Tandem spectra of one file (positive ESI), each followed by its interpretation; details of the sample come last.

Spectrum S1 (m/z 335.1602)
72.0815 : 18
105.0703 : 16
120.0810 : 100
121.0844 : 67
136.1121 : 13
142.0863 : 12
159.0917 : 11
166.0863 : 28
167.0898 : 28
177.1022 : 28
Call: Tentative composition C17H23N2O5+. Confidence 0.62. Eluted at 10.2 min.
Peaks: 72.0815 = C4H10N+; 105.0703 = C8H9+; 120.0810 = C8H10N+; 136.1121 = C9H14N+; 142.0863 = C7H12NO2+; 159.0917 = C10H11N2+; 166.0863 = C9H12NO2+; 177.1022 = C10H13N2O+

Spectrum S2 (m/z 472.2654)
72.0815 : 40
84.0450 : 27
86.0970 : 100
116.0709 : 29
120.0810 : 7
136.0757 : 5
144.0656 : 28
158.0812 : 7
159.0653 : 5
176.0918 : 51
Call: Fragments with one fitting formula: 158.0812 C7H12NO3+, 144.0656 C6H10NO3+, 136.0757 C8H10NO+, 120.0810 C8H10N+, 116.0709 C5H10NO2+, 86.0970 C5H12N+, 84.0450 C4H6NO+. Eluted at 10.2 min.

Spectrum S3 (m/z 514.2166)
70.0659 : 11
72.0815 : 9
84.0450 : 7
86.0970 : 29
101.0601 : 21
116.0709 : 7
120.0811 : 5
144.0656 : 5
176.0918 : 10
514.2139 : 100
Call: Fragments with one fitting formula: 144.0656 C6H10NO3+, 120.0811 C8H10N+, 116.0709 C5H10NO2+, 101.0601 C5H9O2+, 86.0970 C5H12N+, 84.0450 C4H6NO+. Eluted at 10.2 min.

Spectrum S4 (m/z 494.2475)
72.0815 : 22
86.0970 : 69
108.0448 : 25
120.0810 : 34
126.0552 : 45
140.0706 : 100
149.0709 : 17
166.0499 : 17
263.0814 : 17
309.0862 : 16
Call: Fragments with one fitting formula: 166.0499 C8H8NO3+, 149.0709 C8H9N2O+, 140.0706 C7H10NO2+, 126.0552 C6H8NO2+, 120.0810 C8H10N+, 108.0448 C6H6NO+, 86.0970 C5H12N+. Formula candidates: C28H36N3O3S+ (75% of fragment height); C22H37N3NaO8+ (75% of fragment height). Eluted at 10.3 min.

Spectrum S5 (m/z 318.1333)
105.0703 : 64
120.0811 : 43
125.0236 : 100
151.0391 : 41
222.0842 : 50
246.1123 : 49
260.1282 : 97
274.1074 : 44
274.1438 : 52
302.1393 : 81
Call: Likely formula C17H19NO5 ([M+H]+, ion C17H20NO5+). Confidence 0.83. Eluted at 10.3 min.
Peaks: 105.0703 = C8H9+; 120.0811 = C8H10N+; 125.0236 = C6H5O3+; 151.0391 = C8H7O3+; 246.1123 = C14H16NO3+ loss of C3H4O2; 260.1282 = C15H18NO3+ loss of C2H2O2; 274.1074 = C15H16NO4+ loss of C2H4O; 274.1438 = C16H20NO3+ loss of CO2

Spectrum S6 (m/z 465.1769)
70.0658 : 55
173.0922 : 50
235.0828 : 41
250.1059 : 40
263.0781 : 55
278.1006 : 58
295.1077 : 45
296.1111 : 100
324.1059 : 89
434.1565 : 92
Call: Fragments with one fitting formula: 173.0922 C7H13N2O3+. Eluted at 10.3 min.

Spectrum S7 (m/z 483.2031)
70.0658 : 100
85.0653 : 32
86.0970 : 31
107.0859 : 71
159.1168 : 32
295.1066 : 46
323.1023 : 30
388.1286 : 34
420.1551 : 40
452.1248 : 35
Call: Fragments with one fitting formula: 159.1168 C12H15+, 107.0859 C8H11+, 86.0970 C5H12N+, 85.0653 C5H9O+. Eluted at 10.3 min.

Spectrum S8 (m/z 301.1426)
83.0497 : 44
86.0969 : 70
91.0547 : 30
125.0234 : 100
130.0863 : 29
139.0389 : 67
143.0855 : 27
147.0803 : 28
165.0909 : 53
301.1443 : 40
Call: Fragments with one fitting formula: 147.0803 C10H11O+, 143.0855 C11H11+, 139.0389 C7H7O3+, 130.0863 C6H12NO2+, 125.0234 C6H5O3+, 91.0547 C7H7+, 86.0969 C5H12N+, 83.0497 C5H7O+. Eluted at 10.4 min.

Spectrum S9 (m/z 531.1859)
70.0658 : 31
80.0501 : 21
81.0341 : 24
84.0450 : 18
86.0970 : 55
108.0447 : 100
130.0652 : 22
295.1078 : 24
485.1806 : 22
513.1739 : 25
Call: Losses from the precursor: CH2O2 to 485.1806. Fragments with one fitting formula: 130.0652 C9H8N+, 108.0447 C6H6NO+, 86.0970 C5H12N+, 84.0450 C4H6NO+, 81.0341 C5H5O+, 80.0501 C5H6N+. Eluted at 10.4 min.

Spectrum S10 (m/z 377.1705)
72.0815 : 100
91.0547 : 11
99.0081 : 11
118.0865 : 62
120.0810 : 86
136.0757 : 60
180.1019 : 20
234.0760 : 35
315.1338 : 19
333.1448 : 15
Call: Fragments with one fitting formula: 136.0757 C8H10NO+, 120.0810 C8H10N+, 118.0865 C5H12NO2+, 99.0081 C4H3O3+, 91.0547 C7H7+. Eluted at 10.4 min.

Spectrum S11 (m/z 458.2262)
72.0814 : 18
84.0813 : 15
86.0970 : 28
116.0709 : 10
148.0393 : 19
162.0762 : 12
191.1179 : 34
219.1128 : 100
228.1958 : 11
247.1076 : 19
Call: Fragments with one fitting formula: 162.0762 C6H12NO4+, 148.0393 C8H6NO2+, 116.0709 C5H10NO2+, 86.0970 C5H12N+, 84.0813 C5H10N+. Formula candidates: C22H33N3NaO6+ (94% of fragment height). Eluted at 10.4 min.

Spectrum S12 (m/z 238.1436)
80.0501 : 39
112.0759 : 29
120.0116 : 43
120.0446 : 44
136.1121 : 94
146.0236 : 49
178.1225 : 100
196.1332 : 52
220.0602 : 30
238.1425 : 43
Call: Tentative composition C13H20NO3+. Confidence 0.84. Eluted at 10.5 min.
Peaks: 80.0501 = C5H6N+; 112.0759 = C6H10NO+; 120.0446 = C7H6NO+; 136.1121 = C9H14N+; 178.1225 = C11H16NO+ loss of C2H4O2; 196.1332 = C11H18NO2+ loss of C2H2O; 238.1425 = precursor

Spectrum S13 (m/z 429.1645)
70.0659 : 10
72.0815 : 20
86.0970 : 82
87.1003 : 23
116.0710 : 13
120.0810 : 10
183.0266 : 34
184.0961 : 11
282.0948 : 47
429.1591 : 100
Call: Fragments with one fitting formula: 120.0810 C8H10N+, 116.0710 C5H10NO2+, 86.0970 C5H12N+. Eluted at 10.5 min.

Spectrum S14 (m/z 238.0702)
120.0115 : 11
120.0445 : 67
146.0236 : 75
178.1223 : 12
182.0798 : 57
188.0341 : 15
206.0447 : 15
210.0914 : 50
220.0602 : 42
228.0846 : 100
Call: Likely formula C11H11NO5 ([M+H]+, ion C11H12NO5+). Eluted at 10.5 min.

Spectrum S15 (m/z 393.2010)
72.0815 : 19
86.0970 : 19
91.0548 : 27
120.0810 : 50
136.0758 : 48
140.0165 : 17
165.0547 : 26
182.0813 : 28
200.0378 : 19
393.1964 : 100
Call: Fragments with one fitting formula: 136.0758 C8H10NO+, 120.0810 C8H10N+, 91.0548 C7H7+, 86.0970 C5H12N+. Formula candidates: C20H29N2O6+ (78% of fragment height). Eluted at 10.5 min.

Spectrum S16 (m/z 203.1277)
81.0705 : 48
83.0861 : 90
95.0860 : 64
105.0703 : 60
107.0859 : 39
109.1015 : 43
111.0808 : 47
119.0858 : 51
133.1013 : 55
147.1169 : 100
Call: Likely formula C10H18O4 ([M+H]+, ion C10H19O4+). Confidence 0.80. Eluted at 10.5 min.
Peaks: 81.0705 = C6H9+; 83.0861 = C6H11+; 95.0860 = C7H11+; 105.0703 = C8H9+ loss of C2H10O4; 107.0859 = C8H11+ loss of C2H8O4; 109.1015 = C8H13+ loss of C2H6O4; 111.0808 = C7H11O+ loss of C3H8O3; 119.0858 = C9H11+ loss of CH8O4

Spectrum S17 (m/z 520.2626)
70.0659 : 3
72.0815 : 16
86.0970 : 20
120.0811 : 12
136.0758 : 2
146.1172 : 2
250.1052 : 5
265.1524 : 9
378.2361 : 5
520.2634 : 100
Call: Fragments with one fitting formula: 136.0758 C8H10NO+, 120.0811 C8H10N+, 86.0970 C5H12N+. Eluted at 10.6 min.

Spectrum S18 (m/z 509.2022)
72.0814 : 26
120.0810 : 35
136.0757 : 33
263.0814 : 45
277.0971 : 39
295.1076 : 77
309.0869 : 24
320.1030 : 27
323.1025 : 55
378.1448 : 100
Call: Fragments with one fitting formula: 136.0757 C8H10NO+, 120.0810 C8H10N+. Eluted at 10.6 min.

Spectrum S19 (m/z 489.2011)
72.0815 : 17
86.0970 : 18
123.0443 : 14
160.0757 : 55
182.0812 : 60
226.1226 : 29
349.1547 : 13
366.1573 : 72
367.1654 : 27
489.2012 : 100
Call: Tentative composition C28H29N2O6+. This scan alone may not settle the call. Confidence 0.80. Eluted at 10.6 min.
Peaks: 72.0815 = C4H10N+; 86.0970 = C5H12N+; 123.0443 = C7H7O2+; 160.0757 = C10H10NO+; 182.0812 = C9H12NO3+; 226.1226 = C15H16NO+; 349.1547 = C21H21N2O3+; 366.1573 = C21H22N2O4+•; 367.1654 = C21H23N2O4+; 489.2012 = precursor

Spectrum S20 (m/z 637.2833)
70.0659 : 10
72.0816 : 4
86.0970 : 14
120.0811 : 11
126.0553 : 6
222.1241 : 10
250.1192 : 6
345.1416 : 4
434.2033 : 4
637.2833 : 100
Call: Fragments with one fitting formula: 126.0553 C6H8NO2+, 120.0811 C8H10N+, 86.0970 C5H12N+. Eluted at 10.6 min.

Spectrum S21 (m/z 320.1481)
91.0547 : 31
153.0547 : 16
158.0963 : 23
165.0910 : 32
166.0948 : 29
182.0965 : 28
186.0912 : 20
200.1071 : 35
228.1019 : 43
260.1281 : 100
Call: Losses from the precursor: C2H4O2 to 260.1281, C6H10O5 to 158.0963. Fragments with one fitting formula: 158.0963 C11H12N+, 153.0547 C8H9O3+, 91.0547 C7H7+. Eluted at 10.6 min.

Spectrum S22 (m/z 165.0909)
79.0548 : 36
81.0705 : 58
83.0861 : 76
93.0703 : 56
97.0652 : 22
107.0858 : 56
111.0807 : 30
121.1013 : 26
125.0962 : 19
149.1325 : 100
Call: Composition C10H13O2+; not identified further. Confidence 1.00. Eluted at 10.7 min.
Chance of each structure for C10H12O2 [M+H]+: Eugenol, C=CCc1ccc(O)c(OC)c1 0.04; 1-phenylethyl acetate, CC(=O)OC(C)c1ccccc1 0.04; Benzyl propionate, CCC(=O)OCc1ccccc1 0.03; other 0.89
Peaks: 79.0548 = C6H7+ loss of C4H6O2; 81.0705 = C6H9+ loss of C4H4O2; 83.0861 = C6H11+ loss of C4H2O2; 93.0703 = C7H9+ loss of C3H4O2; 97.0652 = C6H9O+ loss of C4H4O; 107.0858 = C8H11+ loss of C2H2O2; 111.0807 = C7H11O+ loss of C3H2O; 121.1013 = C9H13+ loss of CO2

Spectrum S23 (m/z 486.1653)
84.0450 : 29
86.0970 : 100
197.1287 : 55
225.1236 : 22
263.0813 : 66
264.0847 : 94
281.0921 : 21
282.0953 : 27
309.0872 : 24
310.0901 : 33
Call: Fragments with one fitting formula: 86.0970 C5H12N+, 84.0450 C4H6NO+. Eluted at 10.7 min.

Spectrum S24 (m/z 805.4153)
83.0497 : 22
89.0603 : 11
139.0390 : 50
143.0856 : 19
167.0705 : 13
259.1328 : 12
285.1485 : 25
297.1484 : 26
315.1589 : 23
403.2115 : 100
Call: Tentative composition C46H61O12+. Confidence 0.82. Eluted at 10.7 min.
Peaks: 83.0497 = C5H7O+; 139.0390 = C7H7O3+; 143.0856 = C11H11+; 167.0705 = C9H11O3+; 259.1328 = C16H19O3+; 285.1485 = C18H21O3+; 297.1484 = C19H21O3+; 315.1589 = C19H23O4+; 403.2115 = C23H31O6+

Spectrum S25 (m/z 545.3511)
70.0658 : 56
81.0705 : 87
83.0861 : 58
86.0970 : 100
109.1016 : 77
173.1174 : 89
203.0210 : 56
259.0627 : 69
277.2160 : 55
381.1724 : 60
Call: Fragments with one fitting formula: 173.1174 C9H17O3+, 109.1016 C8H13+, 86.0970 C5H12N+, 83.0861 C6H11+, 81.0705 C6H9+. Eluted at 10.7 min.

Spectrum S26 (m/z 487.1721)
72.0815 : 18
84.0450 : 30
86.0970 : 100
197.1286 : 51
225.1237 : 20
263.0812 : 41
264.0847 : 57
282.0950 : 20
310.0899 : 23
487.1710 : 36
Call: Formula candidates: C25H31N2O4S2+ (85% of fragment height). Top candidate: [M+H]+ of C25H30N2O4S2. If C25H31N2O4S2+: peaks explained: 310.0899 C18H16NO2S+, 282.0950 C17H16NOS+, 264.0847 C17H14NS+, 263.0812 C16H11N2O2+, 225.1237 C11H17N2O3+, 197.1286 C10H17N2O2+, 86.0970 C5H12N+, 84.0450 C4H6NO+, 72.0815 C4H10N+. Eluted at 10.7 min.

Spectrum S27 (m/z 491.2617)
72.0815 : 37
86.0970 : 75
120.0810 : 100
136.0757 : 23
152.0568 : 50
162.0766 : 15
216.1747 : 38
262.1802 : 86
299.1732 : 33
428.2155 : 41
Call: Fragments with one fitting formula: 162.0766 C6H12NO4+, 136.0757 C8H10NO+, 120.0810 C8H10N+, 86.0970 C5H12N+. Eluted at 10.7 min.

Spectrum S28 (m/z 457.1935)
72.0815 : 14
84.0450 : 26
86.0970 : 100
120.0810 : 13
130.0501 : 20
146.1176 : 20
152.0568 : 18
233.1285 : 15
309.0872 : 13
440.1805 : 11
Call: Fragments with one fitting formula: 146.1176 C7H16NO2+, 130.0501 C5H8NO3+, 120.0810 C8H10N+, 86.0970 C5H12N+, 84.0450 C4H6NO+. Eluted at 10.7 min.

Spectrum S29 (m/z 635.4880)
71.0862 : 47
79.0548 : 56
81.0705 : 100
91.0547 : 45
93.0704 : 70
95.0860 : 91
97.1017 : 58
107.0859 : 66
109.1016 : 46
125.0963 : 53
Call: Fragments with one fitting formula: 125.0963 C8H13O+, 109.1016 C8H13+, 107.0859 C8H11+, 97.1017 C7H13+, 95.0860 C7H11+, 93.0704 C7H9+, 91.0547 C7H7+, 81.0705 C6H9+, 79.0548 C6H7+. Eluted at 10.8 min.

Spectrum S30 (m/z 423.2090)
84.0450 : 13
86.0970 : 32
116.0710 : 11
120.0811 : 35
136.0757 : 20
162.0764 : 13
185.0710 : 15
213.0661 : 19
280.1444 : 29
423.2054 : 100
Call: Fragments with one fitting formula: 162.0764 C6H12NO4+, 136.0757 C8H10NO+, 120.0811 C8H10N+, 116.0710 C5H10NO2+, 86.0970 C5H12N+, 84.0450 C4H6NO+. Eluted at 10.8 min.

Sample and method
Instrument: Q Exactive
Study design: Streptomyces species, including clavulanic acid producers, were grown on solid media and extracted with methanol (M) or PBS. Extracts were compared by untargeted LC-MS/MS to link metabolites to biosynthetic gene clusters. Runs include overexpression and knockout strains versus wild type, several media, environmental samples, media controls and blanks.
Sample: extract: methanol; run type: medium control
Data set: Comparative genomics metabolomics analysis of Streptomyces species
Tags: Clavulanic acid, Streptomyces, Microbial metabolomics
